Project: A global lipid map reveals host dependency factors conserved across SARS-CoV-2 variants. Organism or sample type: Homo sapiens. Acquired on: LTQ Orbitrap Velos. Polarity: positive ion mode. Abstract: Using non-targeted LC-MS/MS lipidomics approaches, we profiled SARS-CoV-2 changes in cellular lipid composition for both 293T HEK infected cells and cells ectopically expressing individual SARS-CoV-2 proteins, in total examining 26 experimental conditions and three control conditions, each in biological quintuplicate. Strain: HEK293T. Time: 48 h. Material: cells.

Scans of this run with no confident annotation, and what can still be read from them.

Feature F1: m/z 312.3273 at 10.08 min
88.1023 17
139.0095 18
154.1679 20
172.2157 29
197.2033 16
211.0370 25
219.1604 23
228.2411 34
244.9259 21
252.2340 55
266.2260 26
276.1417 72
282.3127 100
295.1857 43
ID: Tentative composition C20H42NO+. This scan alone may not settle the call. Some main peaks are unassigned, so the spectrum may be mixed.

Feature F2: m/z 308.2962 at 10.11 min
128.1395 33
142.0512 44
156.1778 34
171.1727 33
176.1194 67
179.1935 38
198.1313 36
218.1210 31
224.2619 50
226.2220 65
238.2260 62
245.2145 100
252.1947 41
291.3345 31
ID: Tentative composition C20H38NO+. Some main peaks are unassigned, so the spectrum may be mixed.

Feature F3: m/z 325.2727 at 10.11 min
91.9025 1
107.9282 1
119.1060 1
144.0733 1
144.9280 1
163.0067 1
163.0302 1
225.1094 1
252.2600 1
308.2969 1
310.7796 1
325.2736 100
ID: Tentative composition C18H38NaO3+. This ion alone may not settle the call.

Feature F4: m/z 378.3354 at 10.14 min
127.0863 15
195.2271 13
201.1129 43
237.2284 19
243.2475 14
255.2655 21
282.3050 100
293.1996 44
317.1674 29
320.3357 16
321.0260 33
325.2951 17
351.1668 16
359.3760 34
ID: Tentative composition C22H45NNaO2+. This ion alone may not settle the call. Some main peaks are unassigned, so the spectrum may be mixed.

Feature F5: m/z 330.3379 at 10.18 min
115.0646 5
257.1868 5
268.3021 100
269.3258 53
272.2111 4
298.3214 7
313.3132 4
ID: The ion is C20H44NO2+.

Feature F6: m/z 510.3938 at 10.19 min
104.1074 100 C5H14NO+
184.0741 17 C5H15NO4P+
510.3938 53 C26H57NO6P+ (precursor)
ID: Probably LPC O-18:0, C26H56NO6P, as [M+H]+.

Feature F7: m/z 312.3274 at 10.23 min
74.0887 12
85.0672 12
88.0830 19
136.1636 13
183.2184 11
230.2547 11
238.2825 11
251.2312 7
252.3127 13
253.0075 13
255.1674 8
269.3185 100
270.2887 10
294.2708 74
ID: Tentative composition C20H42NO+. This scan alone may not settle the call. Some main peaks are unassigned, so the spectrum may be mixed.

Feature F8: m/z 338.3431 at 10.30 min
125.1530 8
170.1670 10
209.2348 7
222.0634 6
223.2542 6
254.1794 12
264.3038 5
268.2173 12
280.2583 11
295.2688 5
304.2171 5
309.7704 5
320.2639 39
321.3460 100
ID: Tentative composition C22H44NO+. This scan alone may not settle the call. Some main peaks are unassigned, so the spectrum may be mixed.

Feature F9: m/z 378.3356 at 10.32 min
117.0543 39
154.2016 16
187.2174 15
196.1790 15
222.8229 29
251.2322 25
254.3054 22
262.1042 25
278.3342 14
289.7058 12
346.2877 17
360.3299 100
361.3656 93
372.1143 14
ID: Tentative composition C22H45NNaO2+. This ion alone may not settle the call. Some main peaks are unassigned, so the spectrum may be mixed.

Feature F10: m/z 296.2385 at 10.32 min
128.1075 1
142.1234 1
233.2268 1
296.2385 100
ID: Tentative composition C21H30N+. This scan alone may not settle the call.

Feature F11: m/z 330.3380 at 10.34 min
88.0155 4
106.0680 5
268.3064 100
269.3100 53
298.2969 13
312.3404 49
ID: The ion is C20H44NO2+. Some main peaks are unassigned, so the spectrum may be mixed.

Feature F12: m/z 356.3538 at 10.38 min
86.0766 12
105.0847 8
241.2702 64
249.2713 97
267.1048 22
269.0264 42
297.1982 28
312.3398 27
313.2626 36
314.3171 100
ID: Tentative composition C22H46NO2+. Some main peaks are unassigned, so the spectrum may be mixed.

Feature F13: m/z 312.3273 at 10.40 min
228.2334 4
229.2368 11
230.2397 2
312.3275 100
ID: Tentative composition C20H42NO+. This scan alone may not settle the call.

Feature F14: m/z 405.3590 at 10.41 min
97.1016 8 C7H13+
107.0706 9 C4H11O3+
111.1177 4 C8H15+
133.0864 100
151.0972 16 C6H15O4+
177.1130 15
195.1234 49 C8H19O5+
ID: Ion C23H49O5+, likely [M+H]+ of C23H48O5; structure open. Likely class: Organooxygen compounds.
Chance of each structure for C23H48O5 [M+H]+: 2-[2-[2-(2-pentadecoxyethoxy)ethoxy]ethoxy]ethanol, CCCCCCCCCCCCCCCOCCOCCOCCOCCO (0.30) | none of these (0.70)

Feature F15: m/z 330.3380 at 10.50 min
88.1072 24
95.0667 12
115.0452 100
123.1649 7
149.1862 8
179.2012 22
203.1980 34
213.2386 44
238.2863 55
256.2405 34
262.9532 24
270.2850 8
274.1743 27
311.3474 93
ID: Tentative composition C20H44NO2+. Some main peaks are unassigned, so the spectrum may be mixed.

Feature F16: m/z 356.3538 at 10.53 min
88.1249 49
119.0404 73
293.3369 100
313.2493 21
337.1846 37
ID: The ion is C22H46NO2+. Some main peaks are unassigned, so the spectrum may be mixed.

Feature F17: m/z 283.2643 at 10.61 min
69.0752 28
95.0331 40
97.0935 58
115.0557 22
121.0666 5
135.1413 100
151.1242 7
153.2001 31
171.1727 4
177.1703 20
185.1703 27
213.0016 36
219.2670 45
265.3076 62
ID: Tentative composition C18H35O2+. This scan alone may not settle the call. Some main peaks are unassigned, so the spectrum may be mixed.

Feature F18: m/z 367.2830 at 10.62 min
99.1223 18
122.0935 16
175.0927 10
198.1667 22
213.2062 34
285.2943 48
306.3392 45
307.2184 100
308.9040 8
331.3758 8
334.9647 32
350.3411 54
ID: Tentative composition C20H40NaO4+. This ion alone may not settle the call. Some main peaks are unassigned, so the spectrum may be mixed.

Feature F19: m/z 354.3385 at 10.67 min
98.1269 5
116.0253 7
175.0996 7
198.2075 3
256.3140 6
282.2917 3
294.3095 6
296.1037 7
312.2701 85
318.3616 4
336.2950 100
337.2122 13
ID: Tentative composition C22H44NO2+. This scan alone may not settle the call. Some main peaks are unassigned, so the spectrum may be mixed.

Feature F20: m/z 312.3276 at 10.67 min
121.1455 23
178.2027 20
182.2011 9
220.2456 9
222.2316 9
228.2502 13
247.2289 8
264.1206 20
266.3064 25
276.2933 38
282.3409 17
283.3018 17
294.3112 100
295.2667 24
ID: Tentative composition C20H42NO+. This scan alone may not settle the call. Some main peaks are unassigned, so the spectrum may be mixed.

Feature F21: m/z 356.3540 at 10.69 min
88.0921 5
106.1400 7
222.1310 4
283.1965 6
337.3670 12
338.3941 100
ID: Tentative composition C22H46NO2+. Some main peaks are unassigned, so the spectrum may be mixed.

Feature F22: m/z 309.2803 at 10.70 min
95.0859 2 C7H11+
97.1016 3 C7H13+
99.0443 1 C5H7O2+
109.1016 1 C8H13+
111.0812 1 C7H11O+ loss of C13H26O
111.1168 1 C8H15+ loss of C12H22O2
119.0865 1 C9H11+ loss of C11H26O2
121.1015 1 C9H13+ loss of C11H24O2
123.1180 1 C9H15+ loss of C11H22O2
133.1025 1 C10H13+ loss of C10H24O2
135.1180 1 C10H15+ loss of C10H22O2
149.1346 1
247.2446 1
309.2795 100 C20H37O2+ (precursor)
ID: The ion is C20H37O2+.

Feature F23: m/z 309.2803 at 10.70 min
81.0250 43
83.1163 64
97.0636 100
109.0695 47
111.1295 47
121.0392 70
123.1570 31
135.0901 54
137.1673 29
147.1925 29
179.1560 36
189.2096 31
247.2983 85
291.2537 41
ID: The ion is C20H37O2+. This scan alone may not settle the call. Some main peaks are unassigned, so the spectrum may be mixed.

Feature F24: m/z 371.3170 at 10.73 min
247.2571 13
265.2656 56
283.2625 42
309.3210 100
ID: Tentative composition C22H43O4+. This scan alone may not settle the call. Some main peaks are unassigned, so the spectrum may be mixed.

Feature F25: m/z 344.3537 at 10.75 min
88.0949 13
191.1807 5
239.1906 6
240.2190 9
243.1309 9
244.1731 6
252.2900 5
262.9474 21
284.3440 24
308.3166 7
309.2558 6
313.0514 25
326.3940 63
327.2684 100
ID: Tentative composition C21H46NO2+. Some main peaks are unassigned, so the spectrum may be mixed.

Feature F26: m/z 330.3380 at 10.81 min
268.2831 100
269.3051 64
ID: The ion is C20H44NO2+. This scan alone may not settle the call. Some main peaks are unassigned, so the spectrum may be mixed.

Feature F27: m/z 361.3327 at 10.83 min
91.0544 6 C7H7+
97.1017 6 C7H13+
107.0707 12 C4H11O3+
109.1223 5
129.9448 6
133.0865 69
151.0970 100 C6H15O4+
179.9599 5
199.7949 5
217.1175 6
268.3033 9
269.3049 6
289.6818 5
ID: [M+H]+ of C21H44O4; a weak lead is 2-[2-(2-pentadecoxyethoxy)ethoxy]ethanol, CCCCCCCCCCCCCCCOCCOCCOCCO or something close to it. Likely class: Organooxygen compounds.
Chance of each structure for C21H44O4 [M+H]+: 2-[2-(2-pentadecoxyethoxy)ethoxy]ethanol, CCCCCCCCCCCCCCCOCCOCCOCCO (0.30) | none of these (0.70)

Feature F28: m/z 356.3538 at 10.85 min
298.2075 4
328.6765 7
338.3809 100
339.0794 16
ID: Tentative composition C22H46NO2+. Some main peaks are unassigned, so the spectrum may be mixed.

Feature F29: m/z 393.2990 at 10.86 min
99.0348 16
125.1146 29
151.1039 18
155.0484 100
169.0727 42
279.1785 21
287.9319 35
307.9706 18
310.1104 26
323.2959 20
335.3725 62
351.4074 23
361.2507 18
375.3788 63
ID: The ion is C22H42NaO4+. This ion alone may not settle the call.
